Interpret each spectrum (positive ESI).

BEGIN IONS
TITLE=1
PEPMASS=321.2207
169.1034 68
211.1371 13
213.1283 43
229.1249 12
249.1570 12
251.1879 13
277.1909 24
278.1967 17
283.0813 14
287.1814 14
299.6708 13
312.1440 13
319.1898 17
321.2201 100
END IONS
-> Unassigned. Eluted at 256 s.

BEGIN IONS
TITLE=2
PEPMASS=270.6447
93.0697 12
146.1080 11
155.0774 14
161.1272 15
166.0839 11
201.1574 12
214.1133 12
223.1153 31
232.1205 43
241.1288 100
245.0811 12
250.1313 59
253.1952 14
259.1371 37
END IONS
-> Unknown. Eluted at 259 s.

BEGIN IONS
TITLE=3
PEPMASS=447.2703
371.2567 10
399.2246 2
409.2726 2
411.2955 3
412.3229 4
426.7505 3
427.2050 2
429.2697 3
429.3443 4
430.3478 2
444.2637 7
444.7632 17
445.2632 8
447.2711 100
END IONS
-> Tentative composition C24H40NaO6+. Eluted at 260 s.

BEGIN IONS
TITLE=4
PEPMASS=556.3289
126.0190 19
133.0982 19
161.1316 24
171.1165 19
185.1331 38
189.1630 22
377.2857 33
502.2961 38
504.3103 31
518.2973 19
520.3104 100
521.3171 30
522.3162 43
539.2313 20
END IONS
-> Tentative composition C29H50NO7S+. Eluted at 274 s.

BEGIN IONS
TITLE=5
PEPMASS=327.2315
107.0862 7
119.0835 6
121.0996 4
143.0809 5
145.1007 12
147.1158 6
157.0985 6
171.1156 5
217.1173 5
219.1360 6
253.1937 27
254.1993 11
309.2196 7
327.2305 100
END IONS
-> The ion is C22H31O2+. Eluted at 277 s.

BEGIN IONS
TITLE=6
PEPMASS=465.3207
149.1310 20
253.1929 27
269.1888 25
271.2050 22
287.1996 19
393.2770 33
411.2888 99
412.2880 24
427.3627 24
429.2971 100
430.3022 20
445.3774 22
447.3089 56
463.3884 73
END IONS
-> Tentative composition C27H45O6+. Eluted at 283 s.
Peak assignments: 447.3089 = C27H43O5+ loss of H2O; 429.2971 = C27H41O4+ loss of 2 H2O; 411.2888 = C27H39O3+ loss of 3 H2O; 393.2770 = C27H37O2+ loss of H8O4; 287.1996 = C19H27O2+; 271.2050 = C19H27O+; 253.1929 = C19H25+; 149.1310 = C11H17+

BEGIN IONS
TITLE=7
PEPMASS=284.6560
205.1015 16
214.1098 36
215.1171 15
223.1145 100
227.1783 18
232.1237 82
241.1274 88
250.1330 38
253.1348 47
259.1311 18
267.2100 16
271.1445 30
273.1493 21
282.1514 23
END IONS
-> Not annotated. Eluted at 310 s.

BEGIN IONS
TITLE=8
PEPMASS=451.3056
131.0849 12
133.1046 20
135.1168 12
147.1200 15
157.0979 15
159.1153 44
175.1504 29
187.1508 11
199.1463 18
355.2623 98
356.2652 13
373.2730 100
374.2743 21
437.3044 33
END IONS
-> Tentative composition C26H43O6+. This scan alone may not settle the call. Eluted at 313 s.
Peak assignments: 373.2730 = C24H37O3+ loss of C2H6O3; 355.2623 = C24H35O2+ loss of C2H8O4; 199.1463 = C15H19+; 159.1153 = C12H15+; 135.1168 = C10H15+; 131.0849 = C10H11+

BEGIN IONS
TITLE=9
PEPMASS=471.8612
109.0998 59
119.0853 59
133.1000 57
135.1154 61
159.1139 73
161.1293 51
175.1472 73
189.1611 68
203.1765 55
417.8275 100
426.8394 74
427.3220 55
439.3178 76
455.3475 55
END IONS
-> Precursor loses CH3NO to 426.8394, 3 H2O to 417.8275. Fragments with one fitting formula: 133.1000 C10H13+, 119.0853 C9H11+. Eluted at 325 s.

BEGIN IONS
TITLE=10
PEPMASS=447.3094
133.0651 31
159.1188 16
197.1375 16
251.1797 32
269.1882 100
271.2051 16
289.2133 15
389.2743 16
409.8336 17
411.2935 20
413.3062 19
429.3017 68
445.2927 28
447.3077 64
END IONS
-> The ion is C27H43O5+. Eluted at 338 s.

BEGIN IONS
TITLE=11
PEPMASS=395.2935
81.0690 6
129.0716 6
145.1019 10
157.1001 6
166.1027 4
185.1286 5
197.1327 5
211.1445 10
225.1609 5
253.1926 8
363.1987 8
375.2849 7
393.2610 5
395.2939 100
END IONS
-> Tentative composition C27H39O2+. Another ion of the same compound would help confirm this. Eluted at 343 s.

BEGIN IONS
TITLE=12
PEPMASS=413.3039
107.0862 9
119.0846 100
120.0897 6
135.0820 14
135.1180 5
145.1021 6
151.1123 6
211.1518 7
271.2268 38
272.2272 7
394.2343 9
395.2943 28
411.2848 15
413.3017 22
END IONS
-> C27H41O3+; most likely C27H40O3 as [M+H]+. No structure assigned. Eluted at 344 s.
Structure candidates, most likely first: 0.47 Calcipotriol, C=C1C(=CC=C2CCCC3(C)C2CCC3C(C)C=CC(O)C2CC2)CC(O)CC1O as [M+H]+; 0.05 Hecogenin, CC1CCC2(OC1)OC1CC3C4CCC5CC(O)CCC5(C)C4CC(=O)C3(C)C1C2C as [M+H-H2O]+; 0.48 something else
Peak assignments: 413.3017 = C27H41O3+ precursor; 119.0846 = C9H11+

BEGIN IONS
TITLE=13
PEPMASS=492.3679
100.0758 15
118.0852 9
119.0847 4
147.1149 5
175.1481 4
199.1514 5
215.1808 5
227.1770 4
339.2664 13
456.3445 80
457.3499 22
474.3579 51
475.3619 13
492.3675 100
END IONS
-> Tentative composition C29H50NO5+. This scan alone may not settle the call. Eluted at 352 s.
Peak assignments: 492.3675 = C29H50NO5+ precursor; 456.3445 = C29H46NO3+ loss of 2 H2O; 175.1481 = C13H19+; 119.0847 = C9H11+; 118.0852 = C5H12NO2+; 100.0758 = C5H10NO+

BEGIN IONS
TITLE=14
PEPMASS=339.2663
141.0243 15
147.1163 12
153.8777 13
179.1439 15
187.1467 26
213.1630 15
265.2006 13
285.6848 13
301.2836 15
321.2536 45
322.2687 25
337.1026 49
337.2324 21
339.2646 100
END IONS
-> Tentative composition C24H35O+. This scan alone may not settle the call. Eluted at 388 s.

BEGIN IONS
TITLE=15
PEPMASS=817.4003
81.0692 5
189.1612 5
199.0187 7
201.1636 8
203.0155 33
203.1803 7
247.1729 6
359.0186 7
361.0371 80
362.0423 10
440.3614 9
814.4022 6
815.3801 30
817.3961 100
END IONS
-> [M+Na]+ of C41H62O15; a weak lead is Betavulgaroside IV, CC1(C)CCC2(C(=O)O)CCC3(C)C(=CCC4C5(C)CCC(OC6OC(C(=O)O)C(O)C(OC(OCC(=O)O)C(O)C(=O)O)C6O)C(C)(C)C5CCC43C)C2C1 or something close to it. This scan alone may not settle the call. Eluted at 392 s.
Structure candidates for C41H62O15 [M+Na]+, most likely first: 0.61 Betavulgaroside IV, CC1(C)CCC2(C(=O)O)CCC3(C)C(=CCC4C5(C)CCC(OC6OC(C(=O)O)C(O)C(OC(OCC(=O)O)C(O)C(=O)O)C6O)C(C)(C)C5CCC43C)C2C1; 0.39 something else
Peak assignments: 817.3961 = C41H62NaO15+ precursor; 203.0155 = C5H8NaO7+; 201.1636 = C15H21+; 81.0692 = C6H9+

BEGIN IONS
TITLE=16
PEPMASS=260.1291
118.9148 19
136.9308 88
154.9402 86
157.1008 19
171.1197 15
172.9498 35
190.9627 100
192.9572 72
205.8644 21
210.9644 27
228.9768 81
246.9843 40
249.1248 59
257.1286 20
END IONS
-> Likely inorganic or metal-containing ion. Eluted at 398 s.

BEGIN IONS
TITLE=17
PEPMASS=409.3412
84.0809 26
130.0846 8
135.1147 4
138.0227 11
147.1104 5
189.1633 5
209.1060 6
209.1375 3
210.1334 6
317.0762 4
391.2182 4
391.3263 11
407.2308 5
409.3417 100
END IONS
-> C24H45N2O3+; most likely C24H44N2O3 as [M+H]+. No structure assigned. Eluted at 404 s.

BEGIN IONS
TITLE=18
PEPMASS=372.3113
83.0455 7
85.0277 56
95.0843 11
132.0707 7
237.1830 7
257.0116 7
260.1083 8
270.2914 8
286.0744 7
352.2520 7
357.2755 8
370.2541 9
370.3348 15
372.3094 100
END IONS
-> The ion is C21H42NO4+. This scan alone may not settle the call. Eluted at 406 s.

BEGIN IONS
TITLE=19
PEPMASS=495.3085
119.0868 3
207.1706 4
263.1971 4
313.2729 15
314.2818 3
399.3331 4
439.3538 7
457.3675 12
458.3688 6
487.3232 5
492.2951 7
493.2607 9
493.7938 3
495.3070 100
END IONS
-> The ion is C29H44NaO5+. Another ion of the same compound would help confirm this. Eluted at 415 s.

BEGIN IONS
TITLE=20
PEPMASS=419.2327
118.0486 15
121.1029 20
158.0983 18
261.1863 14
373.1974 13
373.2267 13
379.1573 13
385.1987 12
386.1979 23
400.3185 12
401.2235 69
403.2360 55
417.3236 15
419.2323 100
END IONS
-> Precursor loses CH2O2 to 373.2267. Tentative formulas, best first: C24H36O4P+, score 0.28. Eluted at 425 s.

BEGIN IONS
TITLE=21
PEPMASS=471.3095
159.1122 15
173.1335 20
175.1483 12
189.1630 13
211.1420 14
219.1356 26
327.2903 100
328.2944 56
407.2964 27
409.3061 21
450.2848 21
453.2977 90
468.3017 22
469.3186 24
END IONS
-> The ion is C29H43O5+. Eluted at 446 s.

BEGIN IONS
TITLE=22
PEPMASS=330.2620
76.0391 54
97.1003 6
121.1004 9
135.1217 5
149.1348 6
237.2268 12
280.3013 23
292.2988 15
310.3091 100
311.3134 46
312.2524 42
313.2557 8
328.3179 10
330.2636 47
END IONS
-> The ion is C18H36NO4+. This scan alone may not settle the call. Some main peaks are unassigned, so the spectrum may be mixed. Eluted at 450 s.

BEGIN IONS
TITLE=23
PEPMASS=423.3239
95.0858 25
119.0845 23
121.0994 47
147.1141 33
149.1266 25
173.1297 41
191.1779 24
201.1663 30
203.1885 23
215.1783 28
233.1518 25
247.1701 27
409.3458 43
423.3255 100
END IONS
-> Tentative composition C29H43O2+. Some main peaks are unassigned, so the spectrum may be mixed. Eluted at 457 s.

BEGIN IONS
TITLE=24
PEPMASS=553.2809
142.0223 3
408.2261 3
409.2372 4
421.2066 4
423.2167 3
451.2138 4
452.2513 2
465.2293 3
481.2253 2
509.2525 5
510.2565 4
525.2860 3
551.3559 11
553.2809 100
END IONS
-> Precursor loses CO to 525.2860. Eluted at 480 s.

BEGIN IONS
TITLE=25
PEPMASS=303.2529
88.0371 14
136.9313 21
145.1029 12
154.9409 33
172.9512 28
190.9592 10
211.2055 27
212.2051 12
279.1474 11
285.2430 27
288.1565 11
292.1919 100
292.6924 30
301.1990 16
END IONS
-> Tentative composition C17H35O4+. Some main peaks are unassigned, so the spectrum may be mixed. Eluted at 484 s.

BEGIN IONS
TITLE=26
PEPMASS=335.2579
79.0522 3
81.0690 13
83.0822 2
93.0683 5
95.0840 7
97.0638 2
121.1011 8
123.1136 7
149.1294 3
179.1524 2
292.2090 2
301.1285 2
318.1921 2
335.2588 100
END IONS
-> Fragments with one fitting formula: 121.1011 C9H13+, 81.0690 C6H9+. Eluted at 488 s.

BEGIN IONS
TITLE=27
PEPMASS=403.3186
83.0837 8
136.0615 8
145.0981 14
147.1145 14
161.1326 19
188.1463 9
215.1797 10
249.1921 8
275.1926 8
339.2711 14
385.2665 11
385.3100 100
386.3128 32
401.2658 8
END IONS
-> Tentative composition C26H43O3+. Eluted at 498 s.

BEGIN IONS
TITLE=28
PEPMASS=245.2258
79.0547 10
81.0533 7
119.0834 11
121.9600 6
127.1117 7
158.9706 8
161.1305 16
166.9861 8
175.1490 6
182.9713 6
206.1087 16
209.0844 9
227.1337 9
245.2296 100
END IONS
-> No annotation. Eluted at 532 s.

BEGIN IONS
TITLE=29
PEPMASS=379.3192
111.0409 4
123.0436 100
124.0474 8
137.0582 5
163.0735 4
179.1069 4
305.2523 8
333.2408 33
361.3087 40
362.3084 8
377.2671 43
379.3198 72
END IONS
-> Precursor loses H2O to 361.3087. Fragments with one fitting formula: 123.0436 C7H7O2+. Eluted at 537 s.

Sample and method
Source: Mus musculus
Instrument: maXis
Run details: material: feces; treatment: poly I:C, no Streptococcus
Dataset: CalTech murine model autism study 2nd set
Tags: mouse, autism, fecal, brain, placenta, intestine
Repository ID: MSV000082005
